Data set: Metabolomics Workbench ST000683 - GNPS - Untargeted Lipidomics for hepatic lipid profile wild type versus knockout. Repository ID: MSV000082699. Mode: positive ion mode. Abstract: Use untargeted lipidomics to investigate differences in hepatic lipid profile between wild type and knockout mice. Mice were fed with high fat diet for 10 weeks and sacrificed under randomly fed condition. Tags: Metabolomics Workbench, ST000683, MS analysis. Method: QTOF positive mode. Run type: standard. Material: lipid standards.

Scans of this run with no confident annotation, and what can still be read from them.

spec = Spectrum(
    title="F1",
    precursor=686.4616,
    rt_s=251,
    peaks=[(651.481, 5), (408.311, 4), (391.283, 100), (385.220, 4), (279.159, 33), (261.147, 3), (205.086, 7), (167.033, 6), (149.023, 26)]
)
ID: Tentative formulas, best first: C40H64NO8+ (score 0.16, explains 91%). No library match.

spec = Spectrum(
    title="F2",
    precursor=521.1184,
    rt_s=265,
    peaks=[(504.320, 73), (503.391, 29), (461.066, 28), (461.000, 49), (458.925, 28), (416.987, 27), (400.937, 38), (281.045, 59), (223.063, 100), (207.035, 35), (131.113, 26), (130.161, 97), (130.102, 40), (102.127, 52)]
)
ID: Likely siloxane background ion. A better scan would help confirm this. Confidence 0.93.

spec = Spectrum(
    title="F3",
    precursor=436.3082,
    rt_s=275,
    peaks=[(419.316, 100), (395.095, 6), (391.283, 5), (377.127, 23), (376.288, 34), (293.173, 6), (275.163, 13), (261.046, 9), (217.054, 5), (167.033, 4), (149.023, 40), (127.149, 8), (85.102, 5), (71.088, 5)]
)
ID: Precursor loses C2H4O2 to 376.288. By mass alone: 127.149 C9H19+. No formula scored well. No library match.

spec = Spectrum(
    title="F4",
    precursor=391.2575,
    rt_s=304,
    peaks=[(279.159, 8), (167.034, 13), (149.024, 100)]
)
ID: Tentative formulas, best first: C22H35N2O4+ (score 0.22, explains 88%). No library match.

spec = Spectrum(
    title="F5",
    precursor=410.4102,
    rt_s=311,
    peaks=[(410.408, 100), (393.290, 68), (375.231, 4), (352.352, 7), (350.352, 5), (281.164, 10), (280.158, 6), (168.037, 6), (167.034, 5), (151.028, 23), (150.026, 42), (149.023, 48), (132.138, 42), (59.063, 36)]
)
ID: By mass alone: 132.138 C7H18NO+. No formula scored well. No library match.

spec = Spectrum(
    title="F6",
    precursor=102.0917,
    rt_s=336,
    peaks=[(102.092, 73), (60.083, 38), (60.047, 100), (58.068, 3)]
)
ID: Best ion formula, uncertain: C5H12NO+.

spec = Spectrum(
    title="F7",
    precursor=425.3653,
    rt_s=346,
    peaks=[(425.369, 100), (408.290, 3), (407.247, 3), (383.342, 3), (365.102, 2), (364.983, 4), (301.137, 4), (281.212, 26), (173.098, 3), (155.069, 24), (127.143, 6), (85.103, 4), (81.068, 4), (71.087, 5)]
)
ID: Tentative formulas, best first: C26H49O4+ (score 0.09, explains 28%). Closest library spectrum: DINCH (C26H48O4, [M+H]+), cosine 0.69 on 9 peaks; too weak to name it.

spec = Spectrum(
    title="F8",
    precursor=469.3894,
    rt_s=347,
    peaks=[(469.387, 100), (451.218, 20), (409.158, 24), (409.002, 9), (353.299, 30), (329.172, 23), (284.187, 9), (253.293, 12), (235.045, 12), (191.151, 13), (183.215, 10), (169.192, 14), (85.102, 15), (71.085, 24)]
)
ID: The ion is C28H53O5+. Another ion of the same compound would help confirm this.

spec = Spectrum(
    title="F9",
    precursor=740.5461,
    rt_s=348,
    peaks=[(723.511, 4, "C38H76O10P+"), (681.504, 21, "C36H74O9P+"), (618.922, 3), (557.508, 39), (556.526, 3), (551.503, 100, "C35H67O4+"), (350.337, 3)]
)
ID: Best ion formula, uncertain: C38H79NO10P+. Confidence 0.55.

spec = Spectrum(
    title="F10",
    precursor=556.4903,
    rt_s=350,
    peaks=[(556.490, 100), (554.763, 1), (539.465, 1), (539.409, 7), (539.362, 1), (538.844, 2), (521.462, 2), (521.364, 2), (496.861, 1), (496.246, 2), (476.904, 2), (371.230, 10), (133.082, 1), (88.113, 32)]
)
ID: Best ion formula, uncertain: C33H66NO5+. This spectrum alone may not be enough to confirm it. Confidence 0.59.

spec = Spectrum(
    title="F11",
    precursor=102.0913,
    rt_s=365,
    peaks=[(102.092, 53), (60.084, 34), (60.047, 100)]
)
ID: Best ion formula, uncertain: C5H12NO+.

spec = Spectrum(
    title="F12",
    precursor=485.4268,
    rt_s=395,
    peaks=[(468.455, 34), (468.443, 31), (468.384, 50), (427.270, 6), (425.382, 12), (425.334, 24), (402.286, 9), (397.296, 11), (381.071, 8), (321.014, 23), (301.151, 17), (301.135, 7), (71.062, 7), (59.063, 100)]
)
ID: Best ion formula, uncertain: C28H57N2O4+. Another ion of the same compound would help confirm this.

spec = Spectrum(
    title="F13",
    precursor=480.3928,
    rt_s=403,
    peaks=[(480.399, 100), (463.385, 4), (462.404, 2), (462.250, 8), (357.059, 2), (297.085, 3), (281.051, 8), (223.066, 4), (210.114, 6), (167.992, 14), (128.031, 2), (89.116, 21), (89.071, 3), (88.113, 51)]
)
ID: By mass alone: 89.071 C3H9N2O+, 88.113 C5H14N+. No formula scored well. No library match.

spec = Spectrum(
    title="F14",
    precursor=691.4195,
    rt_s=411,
    peaks=[(691.409, 29), (413.264, 100, "C24H38NaO4+"), (301.140, 33, "C16H22NaO4+")]
)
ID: Best ion formula, uncertain: C40H60NaO8+. Confidence 0.64.

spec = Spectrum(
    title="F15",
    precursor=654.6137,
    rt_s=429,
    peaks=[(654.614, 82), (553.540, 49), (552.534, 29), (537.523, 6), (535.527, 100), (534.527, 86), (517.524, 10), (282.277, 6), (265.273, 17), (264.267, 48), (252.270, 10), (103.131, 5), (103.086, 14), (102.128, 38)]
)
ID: By mass alone: 103.086 C4H11N2O+, 102.128 C6H16N+. No formula scored well. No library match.

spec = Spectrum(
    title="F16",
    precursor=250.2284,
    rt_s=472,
    peaks=[(250.228, 100, "C15H28N3+ precursor"), (232.133, 5), (208.182, 56, "C12H22N3+"), (208.153, 8), (191.031, 2), (167.153, 7), (167.141, 3), (166.134, 44, "C9H16N3+"), (166.100, 3), (125.109, 2), (124.086, 27, "C6H10N3+"), (123.079, 7), (95.089, 3), (83.059, 7)]
)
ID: C15H28N3+; most likely C15H27N3 as [M+H]+. No structure assigned. Confidence 0.85.

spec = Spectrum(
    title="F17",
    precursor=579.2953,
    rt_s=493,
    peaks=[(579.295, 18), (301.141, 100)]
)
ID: The ion is C32H44NaO8+. A better scan would help confirm this. Confidence 0.91.

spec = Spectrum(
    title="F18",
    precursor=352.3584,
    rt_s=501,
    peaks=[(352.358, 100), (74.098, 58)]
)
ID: By mass alone: 74.098 C4H12N+. Tentative formulas, best first: C23H46NO+ (score 0.80, explains 58%). The first would be C23H45NO as [M+H]+. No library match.

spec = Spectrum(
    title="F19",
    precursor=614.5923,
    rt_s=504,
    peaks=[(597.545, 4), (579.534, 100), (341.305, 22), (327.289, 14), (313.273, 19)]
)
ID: Tentative formulas, best first: C41H76NO2+ (score 0.11, explains 64%). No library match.

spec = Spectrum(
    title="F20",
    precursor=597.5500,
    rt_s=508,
    peaks=[(580.568, 12), (580.469, 15), (579.568, 16), (579.533, 100, "C37H71O4+"), (562.477, 14), (562.446, 12), (534.447, 7), (341.301, 7), (327.284, 7), (319.103, 9), (318.120, 9), (313.273, 7, "C19H37O3+"), (309.175, 10), (175.115, 10)]
)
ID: Best ion formula, uncertain: C37H73O5+. Another ion of the same compound would help confirm this. Confidence 0.82.

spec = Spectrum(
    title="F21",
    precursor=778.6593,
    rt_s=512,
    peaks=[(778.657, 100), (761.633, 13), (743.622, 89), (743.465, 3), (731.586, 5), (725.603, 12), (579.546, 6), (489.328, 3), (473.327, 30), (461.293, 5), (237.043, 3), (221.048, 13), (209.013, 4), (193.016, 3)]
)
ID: Precursor loses NH3 to 761.633, H2O + NH3 to 743.622. No formula scored well. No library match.

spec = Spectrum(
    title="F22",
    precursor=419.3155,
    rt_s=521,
    peaks=[(419.312, 100, "C26H43O4+ precursor"), (402.351, 4), (402.339, 4), (358.970, 4), (358.876, 4), (340.942, 4), (293.174, 14, "C17H25O4+"), (275.166, 17, "C17H23O3+"), (167.034, 6, "C8H7O4+"), (149.023, 63, "C8H5O3+"), (127.146, 11), (85.102, 7, "C6H13+"), (71.087, 10), (57.074, 4)]
)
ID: Best ion formula, uncertain: C26H43O4+. This spectrum alone may not be enough to confirm it. Confidence 0.60.
Possible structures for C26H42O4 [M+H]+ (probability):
- Diisononyl phthalate, CC(C)CCCCCCOC(=O)c1ccccc1C(=O)OCCCCCCC(C)C 0.21
- Bis(3,5,5-trimethylhexyl) phthalate, CC(CCOC(=O)c1ccccc1C(=O)OCCC(C)CC(C)(C)C)CC(C)(C)C 0.05
- something else 0.74

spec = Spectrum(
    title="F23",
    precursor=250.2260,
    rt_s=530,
    peaks=[(250.227, 100, "C15H28N3+ precursor"), (215.128, 8), (208.179, 52), (167.161, 2), (167.153, 3, "C10H19N2+"), (166.134, 49, "C9H16N3+"), (165.126, 6), (125.108, 2, "C7H13N2+"), (124.086, 25, "C6H10N3+"), (123.079, 3), (84.082, 3)]
)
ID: Best ion formula, uncertain: C15H28N3+. A better scan would help confirm this. Confidence 0.68.

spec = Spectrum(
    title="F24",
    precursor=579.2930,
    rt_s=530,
    peaks=[(579.293, 19, "C32H44NaO8+ precursor"), (301.140, 100, "C16H22NaO4+")]
)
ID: Tentatively Dibutyl phthalate, CCCCOC(=O)c1ccccc1C(=O)OCCCC or a related isomer (C16H22O4, [2M+Na]+). Another ion of the same compound would help confirm this. Confidence 0.58.

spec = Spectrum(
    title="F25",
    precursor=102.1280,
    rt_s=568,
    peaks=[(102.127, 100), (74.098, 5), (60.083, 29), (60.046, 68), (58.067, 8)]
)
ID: Best ion formula, uncertain: C6H16N+.

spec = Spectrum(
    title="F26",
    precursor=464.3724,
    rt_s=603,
    peaks=[(464.371, 100, "C28H50NO4+ precursor"), (447.406, 3), (447.347, 4, "C28H47O4+"), (447.115, 5), (431.086, 3), (429.089, 4), (391.285, 3, "C24H39O4+"), (343.019, 7), (341.014, 3), (339.342, 2), (223.068, 4), (149.022, 2), (88.112, 3, "C5H14N+"), (74.098, 53, "C4H12N+")]
)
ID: Best ion formula, uncertain: C28H50NO4+. Confidence 0.76.

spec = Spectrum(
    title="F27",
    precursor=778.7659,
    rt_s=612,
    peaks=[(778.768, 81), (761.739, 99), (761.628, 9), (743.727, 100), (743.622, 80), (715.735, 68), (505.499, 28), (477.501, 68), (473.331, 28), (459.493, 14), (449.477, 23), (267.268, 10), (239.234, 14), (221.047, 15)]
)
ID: Precursor loses NH3 to 761.739, H2O + NH3 to 743.727. No formula scored well. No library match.

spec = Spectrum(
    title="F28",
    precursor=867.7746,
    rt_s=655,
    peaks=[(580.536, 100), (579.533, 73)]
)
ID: The ion is C55H104NaO5+. Another ion of the same compound would help confirm this.

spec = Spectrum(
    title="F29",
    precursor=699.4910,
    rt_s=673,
    peaks=[(699.492, 100, "C37H73NaO8P+ precursor"), (601.515, 23, "C37H70NaO4+"), (579.534, 18, "C35H72NaO4+"), (447.252, 1), (429.301, 1)]
)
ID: Tentatively the lipid PA 34:0 (C37H73O8P, [M+Na]+). Confidence 0.67.

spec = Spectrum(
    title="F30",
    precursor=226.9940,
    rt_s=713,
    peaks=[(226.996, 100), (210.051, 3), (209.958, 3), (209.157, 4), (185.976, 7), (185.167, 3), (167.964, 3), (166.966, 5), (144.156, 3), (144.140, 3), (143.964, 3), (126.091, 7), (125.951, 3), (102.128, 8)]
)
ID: No formula scored well. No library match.

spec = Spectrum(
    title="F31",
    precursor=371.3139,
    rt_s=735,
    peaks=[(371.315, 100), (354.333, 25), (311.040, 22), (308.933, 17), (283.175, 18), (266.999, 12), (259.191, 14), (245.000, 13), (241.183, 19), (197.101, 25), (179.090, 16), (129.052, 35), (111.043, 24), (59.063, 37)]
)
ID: Best ion formula, uncertain: C22H43O4+. A better scan would help confirm this.
